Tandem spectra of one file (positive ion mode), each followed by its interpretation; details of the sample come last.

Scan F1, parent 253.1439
strong (>30%): 123.0805 175.1116 [C12H15O+ (C2H6O3 lost)] 179.0160 193.1222 [C12H17O2+ (C2H4O2 lost)] 217.0681 235.1329 [C14H19O3+ (H2O lost)] 253.1432 [C14H21O4+ (precursor)]
medium (5-30%): 95.0858 [C7H11+ (C7H10O4 lost)] 97.0651 [C6H9O+ (C8H12O3 lost)] 107.0859 [C8H11+ (C6H10O4 lost)] 109.0651 [C7H9O+ (C7H12O3 lost)] 109.1014 [C8H13+ (C6H8O4 lost)] 111.0443 [C6H7O2+ (C8H14O2 lost)] 113.0599 [C6H9O2+ (C8H12O2 lost)] 115.0756 [C6H11O2+ (C8H10O2 lost)] 119.0857 [C9H11+ (C5H10O4 lost)] 121.1013 [C9H13+ (C5H8O4 lost)] 125.0598 [C7H9O2+ (C7H12O2 lost)] 133.1011 [C10H13+ (C4H8O4 lost)] 135.0804 [C9H11O+ (C5H10O3 lost)] 137.0960 [C9H13O+ (C5H8O3 lost)] 147.0806 [C10H11O+ (C4H10O3 lost)] 147.1170 [C11H15+ (C3H6O4 lost)] 149.0961 [C10H13O+ (C4H8O3 lost)] 151.1119 [C10H15O+ (C4H6O3 lost)] 153.0911 [C9H13O2+ (C5H8O2 lost)] 163.0576 165.0909 [C10H13O2+ (C4H8O2 lost)] 177.0908 [C11H13O2+ (C3H8O2 lost)] 189.1274 [C13H17O+ (CH2O2 + H2O lost)] 193.0857 [C11H13O3+ (C3H8O lost)] 195.1014 [C11H15O3+ (C3H6O lost)] 207.1019 [C12H15O3+ (C2H6O lost)] 207.1379 [C13H19O2+ (CH2O2 lost)] 217.1226 [C14H17O2+ (2 H2O lost)] 235.0790
Annotation: Likely formula C14H20O4 ([M+H]+, ion C14H21O4+). Estimated probability 0.83. RT = 276 s

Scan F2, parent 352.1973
strong (>30%): 59.0494 [C3H7O+] 97.0651 [C6H9O+] 99.0443 [C5H7O2+] 101.0601 [C5H9O2+] 131.0702 [C6H11O3+]
medium (5-30%): 55.0545 [C4H7+] 57.0337 [C3H5O+] 67.0543 [C5H7+] 69.0699 [C5H9+] 71.0492 [C4H7O+] 73.0649 [C4H9O+] 74.0965 79.0544 [C6H7+] 81.0701 [C6H9+] 83.0492 [C5H7O+] 85.0287 [C4H5O2+] 85.0650 [C5H9O+] 93.0702 [C7H9+] 95.0494 [C6H7O+] 95.0858 [C7H11+] 109.0651 [C7H9O+] 111.0442 [C6H7O2+] 111.0807 [C7H11O+] 113.0600 [C6H9O2+] 115.0755 [C6H11O2+] 121.1015 [C9H13+] 123.0807 125.0598 [C7H9O2+] 137.0964 [C9H13O+] 140.0374 141.0909 [C8H13O2+] 191.0282 289.1438 317.1394 317.1754 335.1497
Annotation: Likely formula C15H26O8 ([M+NH4]+, ion C15H30NO8+). Estimated probability 0.88. RT = 277 s

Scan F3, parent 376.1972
strong (>30%): 95.0858 [C7H11+] 97.0651 [C6H9O+] 99.0443 [C5H7O2+] 101.0601 [C5H9O2+] 109.0651 [C7H9O+] 113.0599 [C6H9O2+] 115.0756 [C6H11O2+] 123.0806 169.0859 [C9H13O3+]
medium (5-30%): 74.0965 83.0492 [C5H7O+] 85.0286 [C4H5O2+] 93.0702 [C7H9+] 95.0494 [C6H7O+] 99.0807 [C6H11O+] 107.0859 [C8H11+] 109.1016 [C8H13+] 111.0443 [C6H7O2+] 111.0807 [C7H11O+] 121.1013 [C9H13+] 125.0598 [C7H9O2+] 125.0961 [C8H13O+] 127.0754 [C7H11O2+] 137.0960 [C9H13O+] 139.0752 [C8H11O2+] 141.0909 [C8H13O2+] 143.0705 [C7H11O3+] 153.0911 [C9H13O2+] 155.1067 [C9H15O2+] 157.0860 [C8H13O3+] 165.0911 [C10H13O2+] 181.0858 [C10H13O3+ (C7H17NO5 lost)] 183.1014 [C10H15O3+ (C7H15NO5 lost)] 185.0807 [C9H13O4+ (C8H17NO4 lost)] 199.0962 [C10H15O4+ (C7H15NO4 lost)] 341.1956
Annotation: Likely formula C17H26O8 ([M+NH4]+, ion C17H30NO8+). Estimated probability 0.87. RT = 284 s

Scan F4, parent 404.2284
strong (>30%): 74.0965 97.0651 [C6H9O+]
medium (5-30%): 95.0858 [C7H11+] 99.0444 [C5H7O2+] 99.0809 [C6H11O+] 101.0601 [C5H9O2+] 109.0651 [C7H9O+] 111.0807 [C7H11O+] 113.0599 [C6H9O2+] 115.0756 [C6H11O2+] 119.0494 [C8H7O+] 120.0527 123.0806 130.1590 157.0859 [C8H13O3+]
weak (<5%): 55.0545 [C4H7+] 57.0338 [C3H5O+] 69.0699 [C5H9+] 85.0286 [C4H5O2+] 93.0702 [C7H9+] 109.1015 [C8H13+] 111.0444 [C6H7O2+] 121.1013 [C9H13+] 127.0754 [C7H11O2+] 137.0961 [C9H13O+] 139.0753 [C8H11O2+] 141.0910 [C8H13O2+] 169.0860 [C9H13O3+]
Annotation: Tentative composition C19H34NO8+. Estimated probability 0.76. RT = 366 s

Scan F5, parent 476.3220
strong (>30%): 74.0965
medium (5-30%): 97.0651 [C6H9O+] 99.0444 [C5H7O2+] 101.0601 [C5H9O2+] 111.0807 [C7H11O+] 113.0599 [C6H9O2+] 115.0757 [C6H11O2+] 123.0805 130.1591
weak (<5%): 95.0858 [C7H11+] 109.0651 [C7H9O+]
Annotation: Tentative composition C24H46NO8+. A better scan would help confirm this. Estimated probability 0.77. RT = 379 s

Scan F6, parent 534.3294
strong (>30%): 74.0965 89.0599 [C4H9O2+] 97.0652 [C6H9O+] 99.0444 [C5H7O2+] 130.1590
medium (5-30%): 55.0545 [C4H7+] 57.0337 [C3H5O+] 57.0701 [C4H9+] 59.0493 [C3H7O+] 67.0542 [C5H7+] 69.0335 [C4H5O+] 69.0698 [C5H9+] 71.0491 [C4H7O+] 81.0699 [C6H9+] 87.0443 [C4H7O2+] 90.0631 93.0702 [C7H9+] 95.0494 [C6H7O+] 95.0858 [C7H11+] 101.0600 [C5H9O2+] 109.0650 [C7H9O+] 111.0806 [C7H11O+] 113.0600 [C6H9O2+] 115.0755 [C6H11O2+] 121.0649 [C8H9O+] 123.0807 133.0859 [C6H13O3+] 134.0895 137.0960 [C9H13O+] 157.0857 [C8H13O3+] 165.0909 [C10H13O2+] 166.0946 278.2200 279.2231 405.2388 517.3627
Annotation: Tentative composition C26H48NO10+. Estimated probability 0.67. RT = 434 s

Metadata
Species named by the depositors: Cyanobacteria
MS platform: Q Exactive
Study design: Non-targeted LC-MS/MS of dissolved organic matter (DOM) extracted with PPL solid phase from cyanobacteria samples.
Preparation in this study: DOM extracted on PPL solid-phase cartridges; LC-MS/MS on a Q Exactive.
Extract: PPL solid phase extraction
Material: dissolved organic matter PPL extract
Data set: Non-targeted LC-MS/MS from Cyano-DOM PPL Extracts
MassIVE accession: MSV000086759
